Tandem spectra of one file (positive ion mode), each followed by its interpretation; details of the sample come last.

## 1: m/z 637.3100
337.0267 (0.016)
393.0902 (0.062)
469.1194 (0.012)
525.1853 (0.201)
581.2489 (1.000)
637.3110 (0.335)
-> Losses from the precursor: C4H8 to 581.2489. Candidate ion formulas, none certain: C27H50NaO15+ 0.34; C33H49O10S+ 0.19. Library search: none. It comes off at 75.5 min.

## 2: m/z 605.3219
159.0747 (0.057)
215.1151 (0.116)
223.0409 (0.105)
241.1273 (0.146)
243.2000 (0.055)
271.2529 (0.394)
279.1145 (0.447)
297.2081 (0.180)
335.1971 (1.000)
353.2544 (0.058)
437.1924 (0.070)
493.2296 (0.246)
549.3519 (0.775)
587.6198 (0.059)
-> [M+H]+ of C33H50O6P2, probably Bis (2,4-di-tert-butylphenyl) pentaerythritol diphosphite, CC(C)(C)c1ccc(OP2OCC3(CO2)COP(Oc2ccc(C(C)(C)C)cc2C(C)(C)C)OC3)c(C(C)(C)C)c1. Likely class: Benzene and substituted derivatives. This scan alone may not settle the call. (p = 0.73). It comes off at 75.8 min.
Chance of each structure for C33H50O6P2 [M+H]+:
Bis (2,4-di-tert-butylphenyl) pentaerythritol diphosphite, CC(C)(C)c1ccc(OP2OCC3(CO2)COP(Oc2ccc(C(C)(C)C)cc2C(C)(C)C)OC3)c(C(C)(C)C)c1, p=73%
none of these, p=27%
Peaks:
m/z 243.2000 C14H27O3+
m/z 279.1145 C8H25O6P2+
m/z 493.2296 C26H39O5P2+

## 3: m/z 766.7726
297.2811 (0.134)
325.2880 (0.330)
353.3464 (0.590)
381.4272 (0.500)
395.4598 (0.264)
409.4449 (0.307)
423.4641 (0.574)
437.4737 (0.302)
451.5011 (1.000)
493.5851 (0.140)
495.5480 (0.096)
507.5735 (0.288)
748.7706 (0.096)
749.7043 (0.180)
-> Best ion formula, uncertain: C49H100NO4+. It comes off at 76.0 min.

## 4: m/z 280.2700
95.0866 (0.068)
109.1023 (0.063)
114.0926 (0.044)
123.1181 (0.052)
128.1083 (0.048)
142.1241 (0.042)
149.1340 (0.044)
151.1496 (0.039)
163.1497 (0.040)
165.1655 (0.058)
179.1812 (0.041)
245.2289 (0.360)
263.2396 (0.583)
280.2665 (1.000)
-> No confident formula. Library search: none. It comes off at 76.0 min.

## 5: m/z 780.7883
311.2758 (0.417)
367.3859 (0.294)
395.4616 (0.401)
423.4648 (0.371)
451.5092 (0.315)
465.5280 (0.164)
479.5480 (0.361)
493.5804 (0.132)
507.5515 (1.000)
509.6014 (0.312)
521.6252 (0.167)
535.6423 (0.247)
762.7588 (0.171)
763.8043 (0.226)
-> Best ion formula, uncertain: C50H102NO4+. This scan alone may not settle the call. (p = 0.77). It comes off at 76.1 min.
Peaks:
m/z 311.2758 C23H35+
m/z 507.5515 C35H71O+

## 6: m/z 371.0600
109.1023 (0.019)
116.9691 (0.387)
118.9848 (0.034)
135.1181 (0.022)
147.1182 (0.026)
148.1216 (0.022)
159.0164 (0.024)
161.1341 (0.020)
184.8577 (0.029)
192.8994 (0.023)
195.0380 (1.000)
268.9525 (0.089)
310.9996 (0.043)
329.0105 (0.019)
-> Reads as metal adduct ion. (p = 0.78). It comes off at 76.4 min.

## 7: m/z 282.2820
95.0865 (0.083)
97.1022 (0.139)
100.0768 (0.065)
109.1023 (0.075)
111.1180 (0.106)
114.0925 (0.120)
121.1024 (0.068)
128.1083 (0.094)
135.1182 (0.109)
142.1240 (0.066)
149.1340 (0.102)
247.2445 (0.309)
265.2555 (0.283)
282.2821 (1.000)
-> Tentatively the lipid FA 18:1 amide (C18H35NO, [M+H]+). (p = 0.53). It comes off at 76.4 min.
Peaks:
m/z 95.0865 C7H11+
m/z 97.1022 C7H13+
m/z 100.0768 C5H10NO+
m/z 109.1023 C8H13+
m/z 111.1180 C8H15+
m/z 114.0925 C6H12NO+
m/z 121.1024 C9H13+
m/z 128.1083 C7H14NO+
m/z 135.1182 C10H15+
m/z 142.1240 C8H16NO+
m/z 149.1340 C11H17+
m/z 247.2445 C18H31+ (H2O + NH3 lost)
m/z 265.2555 C18H33O+ (NH3 lost)
m/z 282.2821 C18H36NO+ precursor

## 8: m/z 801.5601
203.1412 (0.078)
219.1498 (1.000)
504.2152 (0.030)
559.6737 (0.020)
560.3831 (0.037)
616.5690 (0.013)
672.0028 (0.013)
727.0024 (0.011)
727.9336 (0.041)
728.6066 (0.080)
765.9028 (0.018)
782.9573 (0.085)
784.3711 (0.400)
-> [M+NH4]+ of C48H69N3O6; probably Irganox 3114, CC(C)(C)c1cc(Cn2c(=O)n(Cc3cc(C(C)(C)C)c(O)c(C(C)(C)C)c3)c(=O)n(Cc3cc(C(C)(C)C)c(O)c(C(C)(C)C)c3)c2=O)cc(C(C)(C)C)c1O or a near isomer. This scan alone may not settle the call. (p = 0.71). It comes off at 76.5 min.
Chance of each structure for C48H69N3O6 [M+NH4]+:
Irganox 3114, CC(C)(C)c1cc(Cn2c(=O)n(Cc3cc(C(C)(C)C)c(O)c(C(C)(C)C)c3)c(=O)n(Cc3cc(C(C)(C)C)c(O)c(C(C)(C)C)c3)c2=O)cc(C(C)(C)C)c1O, p=38%
none of these, p=62%
Peaks:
m/z 203.1412 C9H19N2O3+
m/z 219.1498 C13H19N2O+

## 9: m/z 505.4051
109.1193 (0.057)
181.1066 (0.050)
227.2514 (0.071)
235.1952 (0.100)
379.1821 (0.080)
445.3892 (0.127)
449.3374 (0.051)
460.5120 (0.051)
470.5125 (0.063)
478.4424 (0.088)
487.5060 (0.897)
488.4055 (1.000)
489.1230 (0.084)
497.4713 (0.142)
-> Best ion formula, uncertain: C30H53N2O4+. This scan alone may not settle the call. It comes off at 76.5 min.

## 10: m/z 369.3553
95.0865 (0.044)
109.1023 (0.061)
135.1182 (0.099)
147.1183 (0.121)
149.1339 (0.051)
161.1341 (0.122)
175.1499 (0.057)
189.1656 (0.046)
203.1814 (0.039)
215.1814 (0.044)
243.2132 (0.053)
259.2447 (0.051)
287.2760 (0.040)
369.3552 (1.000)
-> Tentatively 5beta-cholestane-3alpha,7alpha-diol, CC(C)CCCC(C)C1CCC2C3C(O)CC4CC(O)CCC4(C)C3CCC12C or a related isomer (C27H48O2, [M+H-2H2O]+). Likely class: Steroids and steroid derivatives. (p = 0.51). It comes off at 76.6 min.
Chance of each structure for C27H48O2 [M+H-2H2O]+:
5-beta-cholestan-3-beta,6-beta-diol, CC(C)CCCC(C)C1CCC2C3CC(O)C4CC(O)CCC4(C)C3CCC12C, p=13%
CC(C)CCCC(C)C1CCC2C3CCC4CC(O)CC(O)C4(C)C3CCC12C, p=6%
5beta-cholestane-3alpha,7alpha-diol, CC(C)CCCC(C)C1CCC2C3C(O)CC4CC(O)CCC4(C)C3CCC12C, p=5%
5alpha-Hydroxycholesterol, CC(C)CCCC(C)C1CCC2C3CCC4(O)CC(O)CCC4(C)C3CCC12C, p=5%
none of these, p=71%
Peaks:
m/z 95.0865 C7H11+
m/z 109.1023 C8H13+
m/z 135.1182 C10H15+
m/z 147.1183 C11H15+
m/z 149.1339 C11H17+
m/z 161.1341 C12H17+
m/z 175.1499 C13H19+
m/z 189.1656 C14H21+
m/z 203.1814 C15H23+
m/z 215.1814 C16H23+
m/z 243.2132 C18H27+
m/z 259.2447 C19H31+
m/z 287.2760 C21H35+ (C6H10 lost)
m/z 369.3552 C27H45+ precursor

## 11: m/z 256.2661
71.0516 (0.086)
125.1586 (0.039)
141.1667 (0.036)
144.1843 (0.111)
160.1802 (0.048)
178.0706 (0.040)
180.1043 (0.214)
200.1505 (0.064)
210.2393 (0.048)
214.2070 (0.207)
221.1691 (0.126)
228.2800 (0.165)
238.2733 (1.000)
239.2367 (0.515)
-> Best ion formula, uncertain: C16H34NO+. This scan alone may not settle the call. Much of the strong signal is not assigned to this ion. It comes off at 76.6 min.

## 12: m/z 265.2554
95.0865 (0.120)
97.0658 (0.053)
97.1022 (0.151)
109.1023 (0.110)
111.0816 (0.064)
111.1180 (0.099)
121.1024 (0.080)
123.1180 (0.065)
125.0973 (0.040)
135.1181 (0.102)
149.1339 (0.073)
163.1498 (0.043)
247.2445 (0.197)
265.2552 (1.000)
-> Composition C18H33O+; not identified further. Likely class: Fatty Acyls. (p = 1.00). It comes off at 76.8 min.
Peaks:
m/z 95.0865 C7H11+
m/z 97.0658 C6H9O+
m/z 97.1022 C7H13+
m/z 109.1023 C8H13+
m/z 111.0816 C7H11O+
m/z 111.1180 C8H15+
m/z 121.1024 C9H13+
m/z 123.1180 C9H15+
m/z 125.0973 C8H13O+
m/z 135.1181 C10H15+
m/z 149.1339 C11H17+
m/z 163.1498 C12H19+
m/z 247.2445 C18H31+ (H2O lost)
m/z 265.2552 C18H33O+ precursor

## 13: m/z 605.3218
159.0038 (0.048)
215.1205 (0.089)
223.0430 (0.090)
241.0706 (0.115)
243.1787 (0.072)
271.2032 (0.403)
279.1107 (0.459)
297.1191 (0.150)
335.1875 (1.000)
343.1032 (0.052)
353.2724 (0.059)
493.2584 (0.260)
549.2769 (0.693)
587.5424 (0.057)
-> Best ion formula, uncertain: C33H51O6P2+. It comes off at 76.9 min.

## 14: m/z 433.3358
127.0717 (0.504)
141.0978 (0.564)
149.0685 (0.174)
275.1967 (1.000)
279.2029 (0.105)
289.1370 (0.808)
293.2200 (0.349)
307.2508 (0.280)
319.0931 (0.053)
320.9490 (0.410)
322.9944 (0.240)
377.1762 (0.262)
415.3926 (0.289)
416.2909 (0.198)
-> Best ion formula, uncertain: C27H45O4+. This scan alone may not settle the call. Much of the strong signal is not assigned to this ion. It comes off at 76.9 min.

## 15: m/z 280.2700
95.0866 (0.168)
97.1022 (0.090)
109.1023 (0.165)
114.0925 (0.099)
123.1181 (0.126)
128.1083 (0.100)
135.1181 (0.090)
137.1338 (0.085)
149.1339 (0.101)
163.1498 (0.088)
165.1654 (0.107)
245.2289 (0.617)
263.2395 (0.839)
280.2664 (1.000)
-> No confident formula. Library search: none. It comes off at 77.1 min.

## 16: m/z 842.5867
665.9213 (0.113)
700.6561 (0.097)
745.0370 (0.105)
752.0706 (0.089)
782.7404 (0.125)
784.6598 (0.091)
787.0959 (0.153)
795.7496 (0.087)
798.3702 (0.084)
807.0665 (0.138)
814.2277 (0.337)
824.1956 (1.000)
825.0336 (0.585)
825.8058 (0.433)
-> Best ion formula, uncertain: C50H76N5O6+. This ion alone may not settle the call. It comes off at 77.4 min.

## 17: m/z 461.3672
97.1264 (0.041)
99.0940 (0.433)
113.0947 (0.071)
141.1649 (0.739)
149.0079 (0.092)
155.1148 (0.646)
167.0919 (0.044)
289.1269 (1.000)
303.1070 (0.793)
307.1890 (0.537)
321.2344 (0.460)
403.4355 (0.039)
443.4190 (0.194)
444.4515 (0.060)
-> Best ion formula, uncertain: C29H49O4+. This scan alone may not settle the call. Much of the strong signal is not assigned to this ion. It comes off at 77.4 min.

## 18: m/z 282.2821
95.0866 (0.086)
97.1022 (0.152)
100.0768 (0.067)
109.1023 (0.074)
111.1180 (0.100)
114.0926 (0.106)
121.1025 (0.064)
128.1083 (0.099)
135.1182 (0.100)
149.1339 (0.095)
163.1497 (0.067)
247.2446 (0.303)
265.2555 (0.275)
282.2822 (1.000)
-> Tentatively the lipid FA 18:1 amide (C18H35NO, [M+H]+). (p = 0.53). It comes off at 77.5 min.
Peaks:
m/z 95.0866 C7H11+
m/z 97.1022 C7H13+
m/z 100.0768 C5H10NO+
m/z 109.1023 C8H13+
m/z 111.1180 C8H15+
m/z 114.0926 C6H12NO+
m/z 121.1025 C9H13+
m/z 128.1083 C7H14NO+
m/z 135.1182 C10H15+
m/z 149.1339 C11H17+
m/z 247.2446 C18H31+ (H2O + NH3 lost)
m/z 265.2555 C18H33O+ (NH3 lost)
m/z 282.2822 C18H36NO+ precursor

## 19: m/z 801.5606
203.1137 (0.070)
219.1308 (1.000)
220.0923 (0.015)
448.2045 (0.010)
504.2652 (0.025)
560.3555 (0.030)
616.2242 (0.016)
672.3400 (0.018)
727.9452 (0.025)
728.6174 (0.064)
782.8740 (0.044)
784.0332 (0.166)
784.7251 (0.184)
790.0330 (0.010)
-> Best ion formula, uncertain: C48H73N4O6+. This scan alone may not settle the call. Much of the strong signal is not assigned to this ion. It comes off at 77.5 min.

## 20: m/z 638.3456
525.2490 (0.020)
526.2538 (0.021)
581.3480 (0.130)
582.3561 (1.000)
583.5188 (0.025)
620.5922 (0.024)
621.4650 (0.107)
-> Candidate ion formulas, none certain: C29H52NO14+ 0.09. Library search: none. It comes off at 77.7 min.

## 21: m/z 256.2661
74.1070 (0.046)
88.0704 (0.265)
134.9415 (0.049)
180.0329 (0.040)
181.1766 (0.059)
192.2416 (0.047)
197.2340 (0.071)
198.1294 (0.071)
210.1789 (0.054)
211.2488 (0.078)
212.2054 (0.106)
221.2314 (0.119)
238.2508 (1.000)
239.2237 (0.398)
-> Best ion formula, uncertain: C16H34NO+. It comes off at 77.7 min.

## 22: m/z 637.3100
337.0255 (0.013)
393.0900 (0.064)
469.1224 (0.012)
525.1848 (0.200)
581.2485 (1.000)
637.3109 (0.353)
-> Losses from the precursor: C4H8 to 581.2485. Candidate ion formulas, none certain: C29H49O15+ 0.35. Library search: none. It comes off at 77.7 min.

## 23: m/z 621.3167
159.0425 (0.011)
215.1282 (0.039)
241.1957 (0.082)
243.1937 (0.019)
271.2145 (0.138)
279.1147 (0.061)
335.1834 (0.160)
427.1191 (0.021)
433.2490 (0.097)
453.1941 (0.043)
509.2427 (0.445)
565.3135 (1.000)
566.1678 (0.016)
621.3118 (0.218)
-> Composition C33H51O7P2+; not identified further. This scan alone may not settle the call. Much of the strong signal is not assigned to this ion. It comes off at 78.0 min.

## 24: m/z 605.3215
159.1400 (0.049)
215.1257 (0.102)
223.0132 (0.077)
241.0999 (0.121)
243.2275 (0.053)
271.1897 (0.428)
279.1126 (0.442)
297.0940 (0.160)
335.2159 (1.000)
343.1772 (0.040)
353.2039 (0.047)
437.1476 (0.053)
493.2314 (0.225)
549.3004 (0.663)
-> [M+H]+ of C33H50O6P2, probably Bis (2,4-di-tert-butylphenyl) pentaerythritol diphosphite, CC(C)(C)c1ccc(OP2OCC3(CO2)COP(Oc2ccc(C(C)(C)C)cc2C(C)(C)C)OC3)c(C(C)(C)C)c1. Likely class: Benzene and substituted derivatives. This scan alone may not settle the call. (p = 0.73). It comes off at 78.0 min.
Chance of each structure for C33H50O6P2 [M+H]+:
Bis (2,4-di-tert-butylphenyl) pentaerythritol diphosphite, CC(C)(C)c1ccc(OP2OCC3(CO2)COP(Oc2ccc(C(C)(C)C)cc2C(C)(C)C)OC3)c(C(C)(C)C)c1, p=73%
none of these, p=27%
Peaks:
m/z 159.1400 C9H19O2+
m/z 241.0999 C12H18O3P+
m/z 279.1126 C8H25O6P2+
m/z 493.2314 C26H39O5P2+

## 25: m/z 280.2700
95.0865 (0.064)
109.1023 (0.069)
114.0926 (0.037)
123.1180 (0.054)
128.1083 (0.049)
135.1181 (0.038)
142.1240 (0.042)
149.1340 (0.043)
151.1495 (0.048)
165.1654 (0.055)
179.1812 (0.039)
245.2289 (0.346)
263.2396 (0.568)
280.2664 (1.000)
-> No confident formula. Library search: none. It comes off at 78.2 min.

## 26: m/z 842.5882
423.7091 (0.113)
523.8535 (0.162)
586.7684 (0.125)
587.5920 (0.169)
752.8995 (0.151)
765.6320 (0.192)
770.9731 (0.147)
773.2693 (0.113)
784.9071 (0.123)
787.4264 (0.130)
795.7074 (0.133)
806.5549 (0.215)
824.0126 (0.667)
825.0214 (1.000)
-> Best ion formula, uncertain: C50H76N5O6+. This ion alone may not settle the call. It comes off at 78.4 min.

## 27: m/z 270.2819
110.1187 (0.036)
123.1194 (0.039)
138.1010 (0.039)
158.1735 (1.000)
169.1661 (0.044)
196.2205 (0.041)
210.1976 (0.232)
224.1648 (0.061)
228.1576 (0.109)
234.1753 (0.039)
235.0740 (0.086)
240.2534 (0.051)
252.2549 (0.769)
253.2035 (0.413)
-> Best ion formula, uncertain: C17H36NO+. Much of the strong signal is not assigned to this ion. It comes off at 78.6 min.

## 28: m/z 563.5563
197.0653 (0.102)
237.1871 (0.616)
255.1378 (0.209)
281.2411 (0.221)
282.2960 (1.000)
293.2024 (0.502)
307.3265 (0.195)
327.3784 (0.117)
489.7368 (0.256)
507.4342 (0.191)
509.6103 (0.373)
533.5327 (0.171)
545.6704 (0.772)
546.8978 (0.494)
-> Composition C36H71N2O2+; not identified further. This ion alone may not settle the call. It comes off at 78.6 min.

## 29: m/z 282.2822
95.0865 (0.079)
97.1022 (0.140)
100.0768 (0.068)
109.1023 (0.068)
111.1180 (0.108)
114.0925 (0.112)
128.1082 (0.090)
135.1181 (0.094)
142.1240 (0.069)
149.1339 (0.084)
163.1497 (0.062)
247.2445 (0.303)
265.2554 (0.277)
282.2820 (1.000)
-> Tentatively the lipid FA 18:1 amide (C18H35NO, [M+H]+). (p = 0.53). It comes off at 78.6 min.
Peaks:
m/z 95.0865 C7H11+
m/z 97.1022 C7H13+
m/z 100.0768 C5H10NO+
m/z 109.1023 C8H13+
m/z 111.1180 C8H15+
m/z 114.0925 C6H12NO+
m/z 128.1082 C7H14NO+
m/z 135.1181 C10H15+
m/z 142.1240 C8H16NO+
m/z 149.1339 C11H17+
m/z 247.2445 C18H31+ (H2O + NH3 lost)
m/z 265.2554 C18H33O+ (NH3 lost)
m/z 282.2820 C18H36NO+ precursor

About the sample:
Organism: Mus musculus
Instrument: LTQ Orbitrap Velos
Preparation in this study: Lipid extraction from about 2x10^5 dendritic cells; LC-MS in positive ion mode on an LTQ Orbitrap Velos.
Sample: treatment: untreated; material: dendritic cells; method: lipidomics, positive mode, LTQ Orbitrap Velos; time: 0 h
Title: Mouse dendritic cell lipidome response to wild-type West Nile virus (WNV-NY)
